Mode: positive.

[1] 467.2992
86.0963 = 303 C5H12N+
128.1069 = 29
181.1084 = 999 C8H13N4O+
182.0925 = 149 C8H12N3O2+
249.1712 = 51 C13H21N4O+
294.1927 = 210 C14H24N5O2+
449.2867 = 209 C22H37N6O4+ loss of H2O
467.2971 = 62 C22H39N6O5+ precursor
Result: Best ion formula, uncertain: C22H39N6O5+. Elutes at 4.5 min.

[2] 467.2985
86.0965 = 295 C5H12N+
128.1071 = 27
181.1087 = 999 C8H13N4O+
182.0928 = 143 C8H12N3O2+
199.1194 = 21
249.1716 = 56 C13H21N4O+
294.1932 = 206 C14H24N5O2+
449.2876 = 228 C22H37N6O4+ loss of H2O
467.2979 = 68 C22H39N6O5+ precursor
Result: Best ion formula, uncertain: C22H39N6O5+. Elutes at 4.5 min.

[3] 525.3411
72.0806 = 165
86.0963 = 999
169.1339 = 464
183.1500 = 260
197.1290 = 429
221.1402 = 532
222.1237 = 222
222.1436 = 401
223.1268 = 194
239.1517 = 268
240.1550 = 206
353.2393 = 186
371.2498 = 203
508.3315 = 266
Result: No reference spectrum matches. No formula scored well. Fragments with one fitting formula: 169.1339 C9H17N2O+, 86.0963 C5H12N+, 72.0806 C4H10N+. Commonly read as 86.0963 (leucine or isoleucine immonium), though other structures fit. Elutes at 4.6 min.

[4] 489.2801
70.0650 = 455 C4H8N+
72.0806 = 199 C4H10N+
84.0806 = 62 C5H10N+
136.0757 = 165 C8H10NO+
169.1337 = 353 C9H17N2O+
197.1286 = 149 C10H17N2O2+
204.0745 = 109 C8H11N3NaO2+
221.1013 = 79 C8H14N4NaO2+
233.1290 = 140 C13H17N2O2+
261.1239 = 81
308.1953 = 172 C14H27N3NaO3+
326.1718 = 137
471.2695 = 94 C22H36N6NaO4+ loss of H2O
489.2803 = 999 C22H38N6NaO5+ precursor
Result: Likely formula C22H38N6O5 ([M+Na]+, ion C22H38N6NaO5+). A better scan would help confirm this. Elutes at 4.7 min.

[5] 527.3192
86.0961 = 992 C5H12N+
102.0909 = 108 C5H12NO+
136.0754 = 117 C8H10NO+
181.1085 = 241 C8H13N4O+
215.1504 = 178 C9H19N4O2+
221.1399 = 210
222.1430 = 166
241.1297 = 999 C10H17N4O3+
242.1137 = 263 C10H16N3O4+
259.1403 = 319 C10H19N4O4+
328.2347 = 157 C15H30N5O3+
354.2141 = 204 C16H28N5O4+
372.2589 = 116 C17H34N5O4+
509.3117 = 351
Result: Best ion formula, uncertain: C24H43N6O7+. Elutes at 4.6 min.

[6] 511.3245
86.0963 = 279 C5H12N+
99.0916 = 36
128.1069 = 28
195.1244 = 23
225.1350 = 999 C10H17N4O2+
226.1191 = 214 C10H16N3O3+
243.1456 = 39
293.1981 = 30
338.2194 = 202 C16H28N5O3+
493.3135 = 308 C24H41N6O5+ loss of H2O
511.3241 = 167 C24H43N6O6+ precursor
Result: Best ion formula, uncertain: C24H43N6O6+. Elutes at 4.5 min.

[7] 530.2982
86.0963 = 370 C5H12N+
120.0807 = 282 C8H10N+
127.0865 = 246 C6H11N2O+
155.0813 = 216 C7H11N2O2+
183.1491 = 510 C10H19N2O+
211.1441 = 224 C11H19N2O2+
217.1337 = 452 C13H17N2O+
225.1348 = 339 C10H17N4O2+
226.1381 = 226
229.1548 = 791 C11H21N2O3+
245.1284 = 314 C14H17N2O2+
286.1764 = 999 C13H24N3O4+
383.2286 = 225 C18H31N4O5+
494.3148 = 211
Result: Best ion formula, uncertain: C27H40N5O6+. Elutes at 4.4 min.
Possible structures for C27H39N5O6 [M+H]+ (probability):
CCC(C)C(NC(=O)C1CCCN1C(=O)C(Cc1ccccc1)NC(=O)C1CCCN1C(=O)CN)C(=O)O, p=0.07
CC(C)CC(NC(=O)C1CCCN1C(=O)CNC(=O)C(Cc1ccccc1)NC(=O)C1CCCN1)C(=O)O (in silico), p=0.05
CCC(C)C(NC(=O)C1CCCN1C(=O)CNC(=O)C1CCCN1C(=O)C(N)Cc1ccccc1)C(=O)O, p=0.04
not listed, p=0.84

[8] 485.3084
86.0963 = 299 C5H12N+
128.1069 = 30
181.1085 = 999 C8H13N4O+
182.0926 = 167 C8H12N3O2+
199.1191 = 31
249.1712 = 45 C13H21N4O+
294.1929 = 198 C14H24N5O2+
449.2869 = 183 C22H37N6O4+ loss of 2 H2O
467.2977 = 61 C22H39N6O5+ loss of H2O
Result: Best ion formula, uncertain: C22H41N6O6+. Elutes at 4.7 min.

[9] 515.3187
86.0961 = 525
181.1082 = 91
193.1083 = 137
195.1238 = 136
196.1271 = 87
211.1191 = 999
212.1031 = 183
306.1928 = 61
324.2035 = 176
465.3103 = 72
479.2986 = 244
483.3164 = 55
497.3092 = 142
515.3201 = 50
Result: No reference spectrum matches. No formula scored well. Fragments with one fitting formula: 86.0961 C5H12N+. Commonly read as 86.0961 (leucine or isoleucine immonium), though other structures fit. Elutes at 4.6 min.

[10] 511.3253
86.0964 = 274 C5H12N+
99.0917 = 40 C5H11N2+
128.1070 = 27
208.1085 = 26
225.1350 = 999 C10H17N4O2+
226.1192 = 225 C10H16N3O3+
243.1457 = 39
293.1982 = 34
338.2194 = 197 C16H28N5O3+
493.3134 = 303 C24H41N6O5+ loss of H2O
511.3241 = 159 C24H43N6O6+ precursor
Result: Best ion formula, uncertain: C24H43N6O6+. Likely class: Carboxylic acids and derivatives. Elutes at 4.5 min.

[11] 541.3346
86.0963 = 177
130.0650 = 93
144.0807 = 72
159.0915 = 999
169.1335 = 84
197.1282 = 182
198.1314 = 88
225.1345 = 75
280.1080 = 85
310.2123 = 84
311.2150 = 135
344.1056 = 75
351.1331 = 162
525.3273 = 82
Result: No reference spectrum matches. No formula scored well. Fragments with one fitting formula: 169.1335 C9H17N2O+, 159.0915 C10H11N2+, 144.0807 C10H10N+, 130.0650 C9H8N+, 86.0963 C5H12N+. Commonly read as 159.0915 (tryptophan immonium), 86.0963 (leucine or isoleucine immonium), though other structures fit. Elutes at 4.6 min.

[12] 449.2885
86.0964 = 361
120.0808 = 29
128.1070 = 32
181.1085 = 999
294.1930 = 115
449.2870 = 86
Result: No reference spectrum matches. No formula scored well. Fragments with one fitting formula: 86.0964 C5H12N+. Commonly read as 86.0964 (leucine or isoleucine immonium), though other structures fit. Elutes at 4.5 min.

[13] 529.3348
86.0963 = 416 C5H12N+
99.0915 = 29
128.1070 = 27
195.1240 = 43 C9H15N4O+
208.1080 = 28
225.1349 = 999 C10H17N4O2+
226.1190 = 306 C10H16N3O3+
228.1342 = 34
243.1451 = 62 C10H19N4O3+
293.1978 = 47 C15H25N4O2+
338.2192 = 217 C16H28N5O3+
493.3134 = 338 C24H41N6O5+ loss of 2 H2O
511.3239 = 275 C24H43N6O6+ loss of H2O
529.3325 = 26 C24H45N6O7+ precursor
Result: Best ion formula, uncertain: C24H45N6O7+. Elutes at 4.5 min.

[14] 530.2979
71.0682 = 233
86.0961 = 327 C5H12N+
99.0912 = 151 C5H11N2+
120.0805 = 334 C8H10N+
127.0864 = 418 C6H11N2O+
155.0813 = 350 C7H11N2O2+
217.1337 = 277 C13H17N2O+
218.1370 = 280
229.1550 = 999 C11H21N2O3+
230.1583 = 624
286.1766 = 300 C13H24N3O4+
287.1802 = 313 C22H23+
383.2303 = 134
384.2330 = 337
Result: Best ion formula, uncertain: C27H40N5O6+. Elutes at 4.6 min.
Possible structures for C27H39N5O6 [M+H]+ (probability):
CCC(C)C(NC(=O)C1CCCN1C(=O)C(Cc1ccccc1)NC(=O)C1CCCN1C(=O)CN)C(=O)O, p=0.08
CC(C)CC(NC(=O)C1CCCN1C(=O)C(Cc1ccccc1)NC(=O)C1CCCN1C(=O)CN)C(=O)O, p=0.04
CCC(C)C(NC(=O)C1CCCN1C(=O)CNC(=O)C1CCCN1C(=O)C(N)Cc1ccccc1)C(=O)O, p=0.03
CC(C)CC(NC(=O)C1CCCN1C(=O)CNC(=O)C(Cc1ccccc1)NC(=O)C1CCCN1)C(=O)O (in silico), p=0.03
not listed, p=0.82

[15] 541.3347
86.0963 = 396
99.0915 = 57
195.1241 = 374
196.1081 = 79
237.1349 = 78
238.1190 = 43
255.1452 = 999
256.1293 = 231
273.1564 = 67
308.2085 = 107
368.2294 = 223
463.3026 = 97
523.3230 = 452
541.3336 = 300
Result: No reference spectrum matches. Formula candidates: C25H45N6O7+, score 0.18. Neutral losses: H2O to 523.3230. Fragments with one fitting formula: 99.0915 C5H11N2+, 86.0963 C5H12N+. Commonly read as 86.0963 (leucine or isoleucine immonium), though other structures fit. Elutes at 4.5 min.

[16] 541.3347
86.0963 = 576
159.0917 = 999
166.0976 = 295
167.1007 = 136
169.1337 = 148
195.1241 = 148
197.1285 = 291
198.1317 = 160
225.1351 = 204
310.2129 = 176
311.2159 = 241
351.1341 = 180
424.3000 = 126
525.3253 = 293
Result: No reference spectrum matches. No formula scored well. Fragments with one fitting formula: 169.1337 C9H17N2O+, 166.0976 C8H12N3O+, 159.0917 C10H11N2+, 86.0963 C5H12N+. Commonly read as 159.0917 (tryptophan immonium), 86.0963 (leucine or isoleucine immonium), though other structures fit. Elutes at 4.6 min.

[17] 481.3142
86.0963 = 288 C5H12N+
128.1069 = 28
195.1241 = 999 C9H15N4O+
196.1081 = 182 C9H14N3O2+
213.1347 = 30
263.1870 = 43 C14H23N4O+
308.2085 = 194 C15H26N5O2+
463.3028 = 208 C23H39N6O4+ loss of H2O
481.3131 = 83 C23H41N6O5+ precursor
Result: Likely formula C23H40N6O5 ([M+H]+, ion C23H41N6O5+). Another ion of the same compound would help confirm this. Elutes at 4.5 min.

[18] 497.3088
70.0651 = 71 C4H8N+
86.0964 = 348 C5H12N+
114.0662 = 109 C4H8N3O+
116.0706 = 89 C5H10NO2+
128.1069 = 36
166.0976 = 274 C8H12N3O+
211.1192 = 277 C9H15N4O2+
212.1032 = 79 C9H14N3O3+
229.1297 = 999 C9H17N4O3+
307.1769 = 40 C15H23N4O3+
324.2032 = 77 C15H26N5O3+
342.2138 = 366 C15H28N5O4+
479.2974 = 57 C23H39N6O5+ loss of H2O
497.3076 = 293 C23H41N6O6+ precursor
Result: Likely formula C23H40N6O6 ([M+H]+, ion C23H41N6O6+). Elutes at 4.6 min.

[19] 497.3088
86.0964 = 280 C5H12N+
128.1070 = 29
181.1086 = 77 C8H13N4O+
182.0927 = 27
193.1086 = 43 C9H13N4O+
211.1192 = 999 C9H15N4O2+
212.1032 = 170 C9H14N3O3+
229.1299 = 33
279.1822 = 26
306.1931 = 41 C15H24N5O2+
324.2033 = 197 C15H26N5O3+
479.2974 = 252 C23H39N6O5+ loss of H2O
497.3076 = 115 C23H41N6O6+ precursor
Result: Best ion formula, uncertain: C23H41N6O6+. Elutes at 4.5 min.

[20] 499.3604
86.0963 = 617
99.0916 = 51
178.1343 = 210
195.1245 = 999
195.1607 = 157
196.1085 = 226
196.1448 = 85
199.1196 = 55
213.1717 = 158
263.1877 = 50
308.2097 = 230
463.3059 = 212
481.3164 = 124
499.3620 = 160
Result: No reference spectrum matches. No formula scored well. Fragments with one fitting formula: 99.0916 C5H11N2+, 86.0963 C5H12N+. Commonly read as 86.0963 (leucine or isoleucine immonium), though other structures fit. Elutes at 4.6 min.

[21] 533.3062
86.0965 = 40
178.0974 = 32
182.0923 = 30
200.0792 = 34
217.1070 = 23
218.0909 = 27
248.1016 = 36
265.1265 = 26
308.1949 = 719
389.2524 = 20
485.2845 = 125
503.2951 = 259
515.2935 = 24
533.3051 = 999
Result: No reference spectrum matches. No formula scored well. Neutral losses: CH2O to 503.2951. Fragments with one fitting formula: 86.0965 C5H12N+. Elutes at 4.7 min.

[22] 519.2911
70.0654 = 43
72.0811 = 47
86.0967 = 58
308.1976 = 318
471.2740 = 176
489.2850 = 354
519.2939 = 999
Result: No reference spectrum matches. No formula scored well. Fragments with one fitting formula: 86.0967 C5H12N+, 72.0811 C4H10N+, 70.0654 C4H8N+. Commonly read as 86.0967 (leucine or isoleucine immonium), though other structures fit. Elutes at 4.5 min.

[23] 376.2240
70.0649 = 172 C4H8N+
71.0682 = 54
72.0805 = 72 C4H10N+
86.0961 = 631 C5H12N+
120.0805 = 999 C8H10N+
121.0839 = 25
185.1647 = 34
229.1551 = 33
230.1584 = 59
231.1607 = 58
233.1652 = 300 C14H21N2O+
261.1603 = 40
265.1553 = 68 C14H21N2O3+
Result: Best ion formula, uncertain: C20H30N3O4+. Elutes at 4.5 min.

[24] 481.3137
86.0964 = 284 C5H12N+
128.1070 = 29
195.1242 = 999 C9H15N4O+
196.1082 = 183 C9H14N3O2+
213.1351 = 31
263.1871 = 46 C14H23N4O+
308.2086 = 208 C15H26N5O2+
463.3029 = 225 C23H39N6O4+ loss of H2O
481.3134 = 90 C23H41N6O5+ precursor
Result: Likely formula C23H40N6O5 ([M+H]+, ion C23H41N6O5+). Another ion of the same compound would help confirm this. Elutes at 4.6 min.

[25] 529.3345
86.0961 = 440 C5H12N+
114.0910 = 36
116.0706 = 35
136.0754 = 41 C8H10NO+
193.1085 = 41 C9H13N4O+
195.1243 = 48 C9H15N4O+
225.1349 = 999 C10H17N4O2+
226.1189 = 213 C10H16N3O3+
229.1294 = 37
243.1452 = 63 C10H19N4O3+
338.2193 = 238 C16H28N5O3+
479.2995 = 32
493.3140 = 345 C24H41N6O5+ loss of 2 H2O
511.3243 = 258 C24H43N6O6+ loss of H2O
Result: Best ion formula, uncertain: C24H45N6O7+. Elutes at 4.7 min.

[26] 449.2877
86.0964 = 367 C5H12N+
128.1069 = 30
164.0818 = 49 C8H10N3O+
181.1084 = 999 C8H13N4O+
294.1925 = 119 C14H24N5O2+
449.2859 = 83 C20H38N6NaO4+ precursor
Result: [M+Na]+ of C20H38N6O4; a weak lead is leupeptin, CC(=O)NC(CC(C)C)C(=O)NC(CC(C)C)C(=O)NC(C=O)CCCNC(=N)N or something close to it. Likely class: Carboxylic acids and derivatives. Another ion of the same compound would help confirm this. Elutes at 4.5 min.

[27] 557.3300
86.0961 = 653 C5H12N+
181.1081 = 311 C8H13N4O+
193.1082 = 128 C9H13N4O+
235.1191 = 124 C11H15N4O2+
253.1294 = 150 C11H17N4O3+
271.1404 = 999 C11H19N4O4+
272.1241 = 200 C11H18N3O5+
289.1511 = 177 C11H21N4O5+
384.2249 = 129 C17H30N5O5+
402.2359 = 159
449.2887 = 83
521.3103 = 85 C25H41N6O6+ loss of 2 H2O
539.3190 = 428 C25H43N6O7+ loss of H2O
557.3309 = 414 C25H45N6O8+ precursor
Result: Best ion formula, uncertain: C25H45N6O8+. Another ion of the same compound would help confirm this. Elutes at 4.6 min.

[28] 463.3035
70.0651 = 63 C4H8N+
86.0964 = 558 C5H12N+
87.0998 = 110
120.0809 = 110 C8H10N+
124.1123 = 97 C8H14N+
128.1075 = 145 C7H14NO+
136.0550 = 52
195.1246 = 999 C9H15N4O+
196.1274 = 598
199.1454 = 81
200.1475 = 80
248.1872 = 57 C13H22N5+
308.2087 = 65 C15H26N5O2+
309.2113 = 88
Result: Best ion formula, uncertain: C23H39N6O4+. Elutes at 4.6 min.

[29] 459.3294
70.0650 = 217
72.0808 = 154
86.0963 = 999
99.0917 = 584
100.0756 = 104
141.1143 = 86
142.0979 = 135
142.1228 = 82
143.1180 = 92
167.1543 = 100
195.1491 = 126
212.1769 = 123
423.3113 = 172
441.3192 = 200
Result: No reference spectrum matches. Formula candidates: C21H43N6O5+, score 0.28. Neutral losses: H2O to 441.3192. Fragments with one fitting formula: 167.1543 C10H19N2+, 143.1180 C7H15N2O+, 142.1228 C8H16NO+, 100.0756 C5H10NO+, 99.0917 C5H11N2+, 86.0963 C5H12N+, 72.0808 C4H10N+, 70.0650 C4H8N+. Commonly read as 86.0963 (leucine or isoleucine immonium), 70.0650 (proline immonium), though other structures fit. Elutes at 4.6 min.

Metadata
Sample origin: Burkholderia
MS platform: Orbitrap ID-X
Extract: butanol
Method: Orbitrap ID-X LC-MS/MS
Medium: M20
Project: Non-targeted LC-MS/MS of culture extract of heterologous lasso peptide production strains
